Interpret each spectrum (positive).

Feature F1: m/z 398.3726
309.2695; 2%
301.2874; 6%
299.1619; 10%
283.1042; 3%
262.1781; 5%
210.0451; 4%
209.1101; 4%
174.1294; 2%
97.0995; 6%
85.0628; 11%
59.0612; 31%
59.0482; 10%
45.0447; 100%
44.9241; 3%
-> By mass alone: 59.0612 C2H7N2+, 59.0482 C3H7O+. Formula candidates: C23H48N3O2+ 0.39. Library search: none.

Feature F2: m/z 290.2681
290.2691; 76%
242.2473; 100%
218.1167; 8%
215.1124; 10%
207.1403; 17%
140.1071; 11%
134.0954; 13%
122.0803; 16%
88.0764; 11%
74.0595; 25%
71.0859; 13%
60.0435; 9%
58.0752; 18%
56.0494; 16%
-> [M+H]+ of C16H35NO3; a weak lead is N,N-bis(2-hydroxyethyl)dodecan-1-amine oxide, CCCCCCCCCCCC[N+]([O-])(CCO)CCO or something close to it. Likely class: Organonitrogen compounds. (p = 0.62).
Fragment ions: 290.2691 = C16H36NO3+ precursor; 242.2473 = C15H32NO+; 140.1071 = C8H14NO+; 122.0803 = C4H12NO3+; 88.0764 = C4H10NO+; 74.0595 = C3H8NO+; 71.0859 = C5H11+; 60.0435 = C2H6NO+; 56.0494 = C3H6N+
Possible structures for C16H35NO3 [M+H]+ (probability): 62% N,N-bis(2-hydroxyethyl)dodecan-1-amine oxide, CCCCCCCCCCCC[N+]([O-])(CCO)CCO; 38% none of these

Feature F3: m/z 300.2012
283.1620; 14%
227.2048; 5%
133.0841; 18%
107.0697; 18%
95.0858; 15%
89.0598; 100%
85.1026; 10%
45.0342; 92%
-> [M+NH4]+ of C12H26O7, probably Hexaethylene glycol, OCCOCCOCCOCCOCCOCCO. (p = 0.89).
Fragment ions: 107.0697 = C4H11O3+ from *OCCOCCO; 95.0858 = C7H11+; 89.0598 = C4H9O2+ from *CCOCCO; 45.0342 = C2H5O+
Possible structures for C12H26O7 [M+NH4]+ (probability): 89% Hexaethylene glycol, OCCOCCOCCOCCOCCOCCO; 11% none of these

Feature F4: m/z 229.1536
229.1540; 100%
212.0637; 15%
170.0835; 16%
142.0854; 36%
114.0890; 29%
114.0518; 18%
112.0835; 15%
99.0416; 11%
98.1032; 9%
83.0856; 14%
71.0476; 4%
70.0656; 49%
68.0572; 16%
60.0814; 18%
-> Ion formula probably C11H21N2O3+. This spectrum alone may not be enough to confirm it.

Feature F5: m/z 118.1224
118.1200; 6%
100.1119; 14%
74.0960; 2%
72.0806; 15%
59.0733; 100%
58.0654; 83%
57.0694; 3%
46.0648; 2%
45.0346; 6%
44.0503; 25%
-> [M+H]+ of C6H15NO, probably N,N-Diethylethanolamine, CCN(CC)CCO. Likely class: Organonitrogen compounds. (p = 0.80).
Fragment ions: 100.1119 = C6H14N+; 72.0806 = C4H10N+; 58.0654 = C3H8N+; 44.0503 = C2H6N+
Possible structures for C6H15NO [M+H]+ (probability): 80% N,N-Diethylethanolamine, CCN(CC)CCO; 20% none of these

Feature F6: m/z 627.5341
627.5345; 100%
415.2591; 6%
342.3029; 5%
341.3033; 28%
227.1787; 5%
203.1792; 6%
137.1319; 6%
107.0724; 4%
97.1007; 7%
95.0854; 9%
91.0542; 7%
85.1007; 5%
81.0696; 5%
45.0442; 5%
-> Ion formula probably C41H71O4+.
Fragment ions: 627.5345 = C41H71O4+ precursor; 341.3033 = C21H41O3+; 227.1787 = C17H23+; 203.1792 = C15H23+; 137.1319 = C10H17+; 97.1007 = C7H13+; 95.0854 = C7H11+; 91.0542 = C7H7+; 85.1007 = C6H13+; 81.0696 = C6H9+

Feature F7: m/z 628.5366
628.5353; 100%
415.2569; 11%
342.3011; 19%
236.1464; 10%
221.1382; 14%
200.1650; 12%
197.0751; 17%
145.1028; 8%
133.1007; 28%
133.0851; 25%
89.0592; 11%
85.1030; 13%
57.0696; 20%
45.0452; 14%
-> By mass alone: 133.1007 C10H13+, 89.0592 C4H9O2+, 57.0696 C4H9+. Possible markers: 89.0592 (polyethylene glycol unit). No confident formula. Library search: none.

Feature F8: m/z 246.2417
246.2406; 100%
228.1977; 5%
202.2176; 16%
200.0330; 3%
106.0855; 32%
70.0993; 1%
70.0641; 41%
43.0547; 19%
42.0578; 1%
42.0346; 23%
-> [M+H]+ of C14H31NO2; a weak lead is 2-[decyl(2-hydroxyethyl)amino]ethanol, CCCCCCCCCCN(CCO)CCO or something close to it. Likely class: Organonitrogen compounds. (p = 0.64).
Fragment ions: 246.2406 = C14H32NO2+ precursor; 106.0855 = C4H12NO2+; 70.0641 = C4H8N+; 43.0547 = C3H7+; 42.0346 = C2H4N+
Possible structures for C14H31NO2 [M+H]+ (probability): 64% 2-[decyl(2-hydroxyethyl)amino]ethanol, CCCCCCCCCCN(CCO)CCO; 36% none of these

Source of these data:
Organism or sample type: Homo sapiens
Instrument: 6545 Q-TOF LC/MS
Project: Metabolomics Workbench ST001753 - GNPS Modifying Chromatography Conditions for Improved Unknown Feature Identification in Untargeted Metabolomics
Keywords: GNPS
Repository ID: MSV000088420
